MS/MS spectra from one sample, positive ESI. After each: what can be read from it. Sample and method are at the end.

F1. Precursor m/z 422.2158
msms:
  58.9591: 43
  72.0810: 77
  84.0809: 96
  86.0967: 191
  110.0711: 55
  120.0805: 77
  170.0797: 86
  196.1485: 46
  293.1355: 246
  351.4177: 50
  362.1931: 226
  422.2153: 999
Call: By mass alone: 120.0805 C8H10N+, 110.0711 C5H8N3+, 86.0967 C5H12N+, 84.0809 C5H10N+, 72.0810 C4H10N+. No formula scored well. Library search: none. Observed at 2.7 min.

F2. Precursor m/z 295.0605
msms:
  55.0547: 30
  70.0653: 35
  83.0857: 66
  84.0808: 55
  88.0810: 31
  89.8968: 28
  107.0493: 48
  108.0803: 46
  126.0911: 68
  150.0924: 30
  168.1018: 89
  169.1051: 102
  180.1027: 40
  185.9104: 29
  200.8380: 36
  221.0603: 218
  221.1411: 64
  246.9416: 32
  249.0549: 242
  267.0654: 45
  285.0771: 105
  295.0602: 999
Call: Neutral losses: CO to 267.0654, CH2O2 to 249.0549, C2H2O3 to 221.0603. By mass alone: 126.0911 C7H12NO+, 108.0803 C7H10N+, 107.0493 C7H7O+, 84.0808 C5H10N+, 83.0857 C6H11+, 70.0653 C4H8N+, 55.0547 C4H7+. No formula scored well. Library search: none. Observed at 2.9 min.

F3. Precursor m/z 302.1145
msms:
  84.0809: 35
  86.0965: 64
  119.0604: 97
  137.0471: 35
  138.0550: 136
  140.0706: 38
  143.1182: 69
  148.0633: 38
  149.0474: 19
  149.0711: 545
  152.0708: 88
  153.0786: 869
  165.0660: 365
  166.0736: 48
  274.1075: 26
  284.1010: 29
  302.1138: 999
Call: [M+H]+ of C15H15N3O4; best candidate, uncertain: Cc1ncc(CO)c(C=NNc2ccc(C(=O)O)cc2)c1O. (p = 0.53). Observed at 2.6 min.
Structure candidates for C15H15N3O4 [M+H]+, most likely first: 0.53 Cc1ncc(CO)c(C=NNc2ccc(C(=O)O)cc2)c1O | 0.08 Cc1ncc(CO)c(C=NN=Cc2ccc(O)c(O)c2)c1O | 0.39 other
Peaks: 302.1138 = precursor | 165.0660 = C8H9N2O2+ | 153.0786 = C8H11NO2+• | 152.0708 = C8H10NO2+ | 149.0711 = C8H9N2O+ | 140.0706 = C7H10NO2+ | 138.0550 = C7H8NO2+ | 119.0604 = C7H7N2+ | 84.0809 = C5H10N+

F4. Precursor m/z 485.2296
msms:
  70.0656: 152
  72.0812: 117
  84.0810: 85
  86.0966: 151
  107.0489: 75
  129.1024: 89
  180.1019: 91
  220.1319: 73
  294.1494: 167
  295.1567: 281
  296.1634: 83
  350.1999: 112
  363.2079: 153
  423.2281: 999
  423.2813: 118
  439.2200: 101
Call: By mass alone: 129.1024 C6H13N2O+, 86.0966 C5H12N+, 84.0810 C5H10N+, 72.0812 C4H10N+, 70.0656 C4H8N+. Ranked ion formulas (unconfirmed): C27H29N6O3+ (89% of fragment height). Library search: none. Observed at 2.5 min.

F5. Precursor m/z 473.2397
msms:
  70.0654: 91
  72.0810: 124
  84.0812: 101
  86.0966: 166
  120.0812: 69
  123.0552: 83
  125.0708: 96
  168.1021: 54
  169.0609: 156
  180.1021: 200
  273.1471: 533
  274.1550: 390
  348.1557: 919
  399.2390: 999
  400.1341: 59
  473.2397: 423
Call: Neutral losses: C2H2O3 to 399.2390. By mass alone: 169.0609 C7H9N2O3+, 125.0708 C6H9N2O+, 123.0552 C6H7N2O+, 120.0812 C8H10N+, 86.0966 C5H12N+, 84.0812 C5H10N+, 72.0810 C4H10N+, 70.0654 C4H8N+. Ranked ion formulas (unconfirmed): C24H33N4O6+ (96% of fragment height). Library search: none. Observed at 2.9 min.

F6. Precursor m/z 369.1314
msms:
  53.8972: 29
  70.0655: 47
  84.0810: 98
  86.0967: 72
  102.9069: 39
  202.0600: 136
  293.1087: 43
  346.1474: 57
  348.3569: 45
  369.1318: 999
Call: By mass alone: 86.0967 C5H12N+, 84.0810 C5H10N+, 70.0655 C4H8N+. No formula scored well. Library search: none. Observed at 2.7 min.

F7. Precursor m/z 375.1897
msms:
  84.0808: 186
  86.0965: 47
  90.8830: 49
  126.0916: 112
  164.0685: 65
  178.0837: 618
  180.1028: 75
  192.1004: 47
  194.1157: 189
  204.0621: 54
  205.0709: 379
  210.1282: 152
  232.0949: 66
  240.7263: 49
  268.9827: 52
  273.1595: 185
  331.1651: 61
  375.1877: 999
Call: Best ion formula, uncertain: C18H28N2NaO5+. (p = 0.66). Observed at 3.0 min.
Peaks: 375.1877 = precursor | 273.1595 = C16H21N2O2+ | 232.0949 = C11H15NNaO3+ | 210.1282 = C15H16N+ | 205.0709 = C9H12NNaO3+• | 194.1157 = C9H17NNaO2+ | 192.1004 = C9H15NNaO2+ | 180.1028 = C10H14NO2+ | 178.0837 = C8H13NNaO2+ | 164.0685 = C7H11NNaO2+ | 126.0916 = C7H12NO+ | 86.0965 = C5H12N+ | 84.0808 = C5H10N+

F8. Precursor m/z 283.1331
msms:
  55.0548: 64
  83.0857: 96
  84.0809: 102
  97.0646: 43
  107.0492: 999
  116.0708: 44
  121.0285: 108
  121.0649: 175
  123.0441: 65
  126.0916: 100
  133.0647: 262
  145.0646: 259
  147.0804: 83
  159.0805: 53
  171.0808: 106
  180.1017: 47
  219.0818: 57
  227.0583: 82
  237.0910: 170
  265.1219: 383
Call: Neutral losses: H2O to 265.1219, C2H6O to 237.0910. By mass alone: 126.0916 C7H12NO+, 123.0441 C7H7O2+, 121.0649 C8H9O+, 107.0492 C7H7O+, 84.0809 C5H10N+, 83.0857 C6H11+, 55.0548 C4H7+. No formula scored well. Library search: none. Observed at 2.9 min.

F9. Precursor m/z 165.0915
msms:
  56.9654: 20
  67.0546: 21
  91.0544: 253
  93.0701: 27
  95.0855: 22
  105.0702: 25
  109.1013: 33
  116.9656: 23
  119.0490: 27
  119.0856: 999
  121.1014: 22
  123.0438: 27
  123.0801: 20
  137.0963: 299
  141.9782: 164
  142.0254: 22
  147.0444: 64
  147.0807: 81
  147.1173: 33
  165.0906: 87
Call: Likely formula C10H12O2 ([M+H]+, ion C10H13O2+). (p = 0.83). Observed at 2.6 min.
Peaks: 165.0906 = precursor | 147.0807 = C10H11O+ loss of H2O | 137.0963 = C9H13O+ loss of CO | 119.0856 = C9H11+ loss of CH2O2 | 91.0544 = C7H7+ loss of C3H6O2

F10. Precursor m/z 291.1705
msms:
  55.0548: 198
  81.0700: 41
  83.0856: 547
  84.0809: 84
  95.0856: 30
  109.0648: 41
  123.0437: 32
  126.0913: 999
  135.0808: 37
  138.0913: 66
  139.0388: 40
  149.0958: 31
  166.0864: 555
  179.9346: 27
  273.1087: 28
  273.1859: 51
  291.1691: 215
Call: Best ion formula, uncertain: C16H23N2O3+. (p = 0.68). Observed at 2.8 min.
Peaks: 291.1691 = precursor | 166.0864 = C9H12NO2+ | 139.0388 = C7H7O3+ | 138.0913 = C8H12NO+ | 126.0913 = C7H12NO+ | 109.0648 = C7H9O+ | 84.0809 = C5H10N+ | 83.0856 = C6H11+ | 81.0700 = C6H9+ | 55.0548 = C4H7+

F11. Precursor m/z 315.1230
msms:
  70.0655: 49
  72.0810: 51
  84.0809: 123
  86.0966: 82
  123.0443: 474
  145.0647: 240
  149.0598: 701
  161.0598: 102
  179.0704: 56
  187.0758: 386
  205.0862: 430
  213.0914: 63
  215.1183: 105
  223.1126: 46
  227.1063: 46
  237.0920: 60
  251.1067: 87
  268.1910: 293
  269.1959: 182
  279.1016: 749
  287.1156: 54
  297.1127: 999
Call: Neutral losses: H2O to 297.1127, 2 H2O to 279.1016. By mass alone: 123.0443 C7H7O2+, 86.0966 C5H12N+, 84.0809 C5H10N+, 72.0810 C4H10N+. No formula scored well. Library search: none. Observed at 2.5 min.

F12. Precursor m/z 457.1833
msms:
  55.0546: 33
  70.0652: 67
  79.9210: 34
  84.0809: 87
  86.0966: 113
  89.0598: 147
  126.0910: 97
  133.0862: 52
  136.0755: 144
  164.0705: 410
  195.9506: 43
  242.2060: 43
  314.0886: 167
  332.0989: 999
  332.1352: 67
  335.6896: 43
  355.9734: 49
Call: By mass alone: 136.0755 C8H10NO+, 133.0862 C6H13O3+, 89.0598 C4H9O2+, 86.0966 C5H12N+, 84.0809 C5H10N+, 70.0652 C4H8N+. No formula scored well. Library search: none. Observed at 2.9 min.

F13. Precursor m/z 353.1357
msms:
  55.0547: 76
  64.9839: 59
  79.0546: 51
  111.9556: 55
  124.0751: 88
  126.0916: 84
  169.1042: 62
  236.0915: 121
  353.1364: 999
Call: Composition C19H22NaO5+; not identified further. Another ion of the same compound would help confirm this. Observed at 3.2 min.

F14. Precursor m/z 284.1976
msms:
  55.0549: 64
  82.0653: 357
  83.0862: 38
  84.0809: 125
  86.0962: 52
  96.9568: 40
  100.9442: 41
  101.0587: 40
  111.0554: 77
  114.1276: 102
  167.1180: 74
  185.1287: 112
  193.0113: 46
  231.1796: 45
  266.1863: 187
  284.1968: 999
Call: Best ion formula, uncertain: C14H26N3O3+. (p = 0.66). Observed at 2.8 min.
Peaks: 284.1968 = precursor | 266.1863 = C14H24N3O2+ loss of H2O | 185.1287 = C9H17N2O2+ loss of C5H9NO | 167.1180 = C9H15N2O+ | 114.1276 = C7H16N+ | 111.0554 = C5H7N2O+ | 86.0962 = C5H12N+ | 84.0809 = C5H10N+ | 83.0862 = C6H11+ | 82.0653 = C5H8N+ | 55.0549 = C4H7+

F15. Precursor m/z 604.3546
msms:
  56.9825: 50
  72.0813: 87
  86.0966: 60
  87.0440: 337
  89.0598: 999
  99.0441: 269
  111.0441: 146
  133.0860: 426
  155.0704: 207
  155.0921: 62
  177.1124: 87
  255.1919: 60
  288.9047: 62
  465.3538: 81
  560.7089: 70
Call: Likely formula C26H50O14 ([M+NH4]+, ion C26H54NO14+). (p = 0.90). Observed at 2.7 min.
Structure candidates for C26H50O14 [M+NH4]+, most likely first: 0.11 OCCOCCOCCOCCOCCOC1COC2C(OCCOCCOCCOCCOCCO)COC12 (in silico) | 0.04 OCCOCCOCCOCCOCCOCCOC1COC2C(OCCOCCOCCOCCO)COC12 (in silico) | 0.85 other
Peaks: 177.1124 = C8H17O4+ | 155.0704 = C8H11O3+ | 133.0860 = C6H13O3+ | 111.0441 = C6H7O2+ | 99.0441 = C5H7O2+ | 89.0598 = C4H9O2+ | 87.0440 = C4H7O2+

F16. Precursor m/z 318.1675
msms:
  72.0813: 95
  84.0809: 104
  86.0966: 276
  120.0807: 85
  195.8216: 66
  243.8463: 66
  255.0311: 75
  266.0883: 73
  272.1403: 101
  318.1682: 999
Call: Best ion formula, uncertain: C16H25NNaO4+. (p = 0.65). Observed at 2.5 min.
Peaks: 318.1682 = precursor | 120.0807 = C8H10N+ | 86.0966 = C5H12N+ | 84.0809 = C5H10N+ | 72.0813 = C4H10N+

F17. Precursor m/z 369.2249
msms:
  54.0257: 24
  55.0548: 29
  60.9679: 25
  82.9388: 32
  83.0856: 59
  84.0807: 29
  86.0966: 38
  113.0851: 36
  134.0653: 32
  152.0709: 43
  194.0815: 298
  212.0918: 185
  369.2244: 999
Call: By mass alone: 152.0709 C8H10NO2+, 86.0966 C5H12N+, 84.0807 C5H10N+, 83.0856 C6H11+, 55.0548 C4H7+. No formula scored well. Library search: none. Observed at 3.2 min.

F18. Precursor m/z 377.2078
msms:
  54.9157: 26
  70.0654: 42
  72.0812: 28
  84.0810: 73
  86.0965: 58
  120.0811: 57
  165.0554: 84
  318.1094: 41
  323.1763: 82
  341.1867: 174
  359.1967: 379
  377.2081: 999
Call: Neutral losses: H2O to 359.1967, 2 H2O to 341.1867, 3 H2O to 323.1763. By mass alone: 120.0811 C8H10N+, 86.0965 C5H12N+, 84.0810 C5H10N+, 72.0812 C4H10N+, 70.0654 C4H8N+. Ranked ion formulas (unconfirmed): C20H29N2O5+ (79% of fragment height). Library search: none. Observed at 2.8 min.

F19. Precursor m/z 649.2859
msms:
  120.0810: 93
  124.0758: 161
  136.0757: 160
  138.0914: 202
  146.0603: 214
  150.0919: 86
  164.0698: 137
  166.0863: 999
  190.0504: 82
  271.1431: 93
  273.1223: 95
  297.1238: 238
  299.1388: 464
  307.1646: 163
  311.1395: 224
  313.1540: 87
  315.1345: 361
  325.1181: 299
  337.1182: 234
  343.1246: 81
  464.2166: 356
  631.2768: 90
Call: Likely formula C34H40N4O9 ([M+H]+, ion C34H41N4O9+). Class: Tetrapyrroles and derivatives. (p = 0.84). Observed at 3.1 min.
Structure candidates for C34H40N4O9 [M+H]+, most likely first: 0.17 CC1=C(CCO)C(=O)NC1Cc1[nH]c(C2c3[nH]c(Cc4[nH]c(C=O)c(C)c4CCO)c(C)c3C(=O)C2C(=O)O)c(CCC(=O)O)c1C (in silico) | 0.83 other
Peaks: 631.2768 = C34H39N4O8+ loss of H2O | 464.2166 = C26H30N3O5+ | 343.1246 = C13H19N4O7+ | 337.1182 = C19H17N2O4+ | 325.1181 = C18H17N2O4+ | 315.1345 = C17H19N2O4+ | 313.1540 = C18H21N2O3+ | 311.1395 = C18H19N2O3+ | 307.1646 = C16H23N2O4+ | 299.1388 = C17H19N2O3+ | 297.1238 = C17H17N2O3+ | 273.1223 = C15H17N2O3+ | 271.1431 = C16H19N2O2+ | 190.0504 = C10H8NO3+ | 166.0863 = C9H12NO2+ | 164.0698 = C9H10NO2+ | 150.0919 = C9H12NO+ | 146.0603 = C9H8NO+ | 138.0914 = C8H12NO+ | 136.0757 = C8H10NO+ | 124.0758 = C7H10NO+ | 120.0810 = C8H10N+

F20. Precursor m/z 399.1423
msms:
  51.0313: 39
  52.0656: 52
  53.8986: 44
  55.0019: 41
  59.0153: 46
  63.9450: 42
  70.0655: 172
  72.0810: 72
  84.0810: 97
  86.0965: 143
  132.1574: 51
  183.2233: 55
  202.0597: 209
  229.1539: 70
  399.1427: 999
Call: By mass alone: 86.0965 C5H12N+, 84.0810 C5H10N+, 72.0810 C4H10N+, 70.0655 C4H8N+. No formula scored well. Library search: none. Observed at 2.8 min.

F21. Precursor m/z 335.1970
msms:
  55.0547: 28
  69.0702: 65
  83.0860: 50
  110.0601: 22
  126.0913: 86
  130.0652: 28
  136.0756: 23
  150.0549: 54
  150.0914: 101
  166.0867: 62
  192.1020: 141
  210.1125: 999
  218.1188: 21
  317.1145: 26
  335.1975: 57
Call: Best ion formula, uncertain: C18H27N2O4+. (p = 0.51). Observed at 3.1 min.
Peaks: 335.1975 = precursor | 210.1125 = C11H16NO3+ | 192.1020 = C11H14NO2+ | 166.0867 = C9H12NO2+ | 150.0914 = C9H12NO+ | 150.0549 = C8H8NO2+ | 126.0913 = C7H12NO+ | 83.0860 = C6H11+ | 69.0702 = C5H9+

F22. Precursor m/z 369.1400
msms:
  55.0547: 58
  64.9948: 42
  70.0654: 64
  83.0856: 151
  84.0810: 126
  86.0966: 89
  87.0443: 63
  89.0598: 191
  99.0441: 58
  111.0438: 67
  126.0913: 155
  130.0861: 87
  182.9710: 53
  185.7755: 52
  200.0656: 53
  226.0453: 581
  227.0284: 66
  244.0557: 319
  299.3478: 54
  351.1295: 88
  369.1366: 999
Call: Neutral losses: H2O to 351.1295. By mass alone: 130.0861 C6H12NO2+, 126.0913 C7H12NO+, 99.0441 C5H7O2+, 89.0598 C4H9O2+, 87.0443 C4H7O2+, 86.0966 C5H12N+, 84.0810 C5H10N+, 83.0856 C6H11+, 70.0654 C4H8N+, 55.0547 C4H7+. Ranked ion formulas (unconfirmed): C15H21N4O7+ (78% of fragment height). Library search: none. Observed at 2.9 min.

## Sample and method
Species: Homo sapiens
Instrument: Q Exactive
Run details: clinical group: rheumatoid arthritis; time: 14 days after diet start; material: feces; treatment: Rox diet
Project: Pilot Data - Human Rheumatoid arthritis
Tags: blood serum, blood plasma, fecal, human, metabolomics
